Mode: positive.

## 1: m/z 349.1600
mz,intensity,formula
55.055,55,C4H7+
59.050,144,C3H7O+
83.049,60,C5H7O+
85.065,39,C5H9O+
95.049,38,C6H7O+
97.065,36,C6H9O+
99.044,45,C5H7O2+
107.086,40,C8H11+
143.070,51,C7H11O3+
349.162,999,precursor
Annotation?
Ion formula probably C17H26NaO6+. (p = 0.69). It comes off at 162 s.

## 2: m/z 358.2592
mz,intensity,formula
99.044,151,C5H7O2+
109.065,112,C7H9O+
127.112,146,C8H15O+
153.091,172,C9H13O2+
155.107,150,C9H15O2+
209.117,999,
210.121,131,
277.180,152,C17H25O3+
295.190,880,C17H27O4+
296.193,183,
What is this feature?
Ion C19H36NO5+, likely [M+NH4]+ of C19H32O5; structure open. A better scan would help confirm this. (p = 0.81). It comes off at 164 s.

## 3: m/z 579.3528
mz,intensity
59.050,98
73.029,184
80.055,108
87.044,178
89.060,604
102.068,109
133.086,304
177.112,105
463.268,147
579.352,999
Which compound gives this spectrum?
Fragments with one fitting formula: 89.060 C4H9O2+, 87.044 C4H7O2+, 73.029 C3H5O2+, 59.050 C3H7O+. Tentative formulas, best first: C32H51O9+ (score 0.29, explains 95%). It comes off at 167 s.

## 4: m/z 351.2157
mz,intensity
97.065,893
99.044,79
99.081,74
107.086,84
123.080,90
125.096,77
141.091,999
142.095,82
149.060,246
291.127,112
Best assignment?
Fragments with one fitting formula: 107.086 C8H11+. Tentative formulas, best first: C20H31O5+ (score 0.33, explains 80%). It comes off at 168 s.

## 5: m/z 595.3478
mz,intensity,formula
89.060,185,C4H9O2+
117.070,197,C9H9+
119.086,220,C9H11+
157.101,628,C12H13+
171.117,232,C13H15+
199.111,254,C14H15O+
217.123,999,C14H17O2+
218.126,213,
379.209,260,C19H32NaO6+
595.345,330,precursor
What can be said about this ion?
Ion formula probably C30H52NaO10+. A better scan would help confirm this. (p = 0.64). It comes off at 182 s.

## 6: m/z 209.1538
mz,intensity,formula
71.049,455,C4H7O+
84.960,541,
93.070,231,C7H9+
99.044,630,C5H7O2+
123.080,999,C8H11O+
133.101,492,C10H13+
143.997,243,
151.112,579,C10H15O+
173.132,241,C13H17+
209.154,321,precursor
Identity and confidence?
Ion C13H21O2+, likely [M+H]+ of C13H20O2; structure open. (p = 0.78). It comes off at 187 s.
Chance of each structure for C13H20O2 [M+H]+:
- CC(=O)C=CC12OC1(C)CCCC2(C)C (0.11)
- 3,5,5-trimethyl-4-(3-oxobutyl)cyclohex-2-en-1-one, CC(=O)CCC1C(C)=CC(=O)CC1(C)C (0.09)
- none of these (0.80)

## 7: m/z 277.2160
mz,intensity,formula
81.070,331,C6H9+
93.070,448,C7H9+
95.086,387,C7H11+
107.086,436,C8H11+
121.101,458,C9H13+
135.117,432,C10H15+
149.133,347,C11H17+
157.084,532,
171.044,492,
277.216,999,precursor
Annotation?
Ion formula C18H29O2+; adduct and structure open. Likely class: Fatty Acyls. (p = 1.00). It comes off at 188 s.

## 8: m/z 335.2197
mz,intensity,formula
81.070,60,C6H9+
95.086,95,C7H11+
99.044,63,C5H7O2+
107.085,61,C8H11+
125.096,78,C8H13O+
129.091,96,C7H13O2+
143.107,63,C8H15O2+
149.059,58,C9H9O2+
317.209,74,C18H30NaO3+
335.219,999,precursor
What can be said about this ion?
Ion formula probably C18H32NaO4+. (p = 0.78). It comes off at 188 s.

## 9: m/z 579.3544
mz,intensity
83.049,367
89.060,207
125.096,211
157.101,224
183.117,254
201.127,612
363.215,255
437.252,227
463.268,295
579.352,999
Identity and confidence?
Fragments with one fitting formula: 157.101 C12H13+, 89.060 C4H9O2+. Tentative formulas, best first: C32H51O9+ (score 0.45, explains 92%). It comes off at 190 s.

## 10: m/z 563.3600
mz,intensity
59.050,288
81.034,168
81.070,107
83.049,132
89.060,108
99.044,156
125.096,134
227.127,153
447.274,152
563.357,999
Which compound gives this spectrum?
Fragments with one fitting formula: 89.060 C4H9O2+, 81.070 C6H9+, 59.050 C3H7O+. Tentative formulas, best first: C32H51O8+ (score 0.24, explains 100%). It comes off at 193 s.

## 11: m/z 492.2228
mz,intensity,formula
89.060,230,C4H9O2+
105.034,92,C7H5O+
149.024,575,C8H5O3+
149.060,999,C9H9O2+
150.063,91,
175.112,116,C12H15O+
193.086,299,C11H13O3+
235.133,47,C14H19O3+
237.076,56,C12H13O5+
341.103,54,
Identity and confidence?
Ion C25H34NO9+, likely [M+NH4]+ of C25H30O9; structure open. (p = 0.81). It comes off at 197 s.

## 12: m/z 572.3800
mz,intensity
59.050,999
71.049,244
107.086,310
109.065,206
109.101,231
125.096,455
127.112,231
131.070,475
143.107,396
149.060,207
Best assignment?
Fragments with one fitting formula: 109.101 C8H13+, 107.086 C8H11+, 59.050 C3H7O+. Tentative formulas, best first: C30H54NO9+ (score 0.40, explains 100%). It comes off at 199 s.

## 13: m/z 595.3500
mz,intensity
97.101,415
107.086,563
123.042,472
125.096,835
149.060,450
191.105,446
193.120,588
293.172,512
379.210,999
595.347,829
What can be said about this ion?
Fragments with one fitting formula: 107.086 C8H11+, 97.101 C7H13+. It comes off at 202 s.

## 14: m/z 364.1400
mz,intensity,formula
95.086,32,
105.034,198,C7H5O+
119.049,49,C8H7O+
135.044,37,
137.023,31,
149.060,999,C9H9O2+
150.063,109,
153.055,51,C8H9O3+
163.075,49,C10H11O2+
181.050,184,C9H9O4+
Identity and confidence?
Ion C18H22NO7+, likely [M+NH4]+ of C18H18O7; structure open. (p = 0.88). It comes off at 204 s.

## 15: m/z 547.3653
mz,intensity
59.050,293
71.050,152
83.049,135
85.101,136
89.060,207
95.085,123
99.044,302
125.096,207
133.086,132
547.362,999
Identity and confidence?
Fragments with one fitting formula: 95.085 C7H11+, 89.060 C4H9O2+, 85.101 C6H13+, 71.050 C4H7O+, 59.050 C3H7O+. Tentative formulas, best first: C32H51O7+ (score 0.25, explains 100%). It comes off at 205 s.

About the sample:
Mass spectrometer: Q Exactive
This injection: run type: medium control; extract: ethanol-water (9:1); method: C18 reverse phase, positive ESI, Q Exactive
Tags: SEED, untargeted metabolomics, fecal
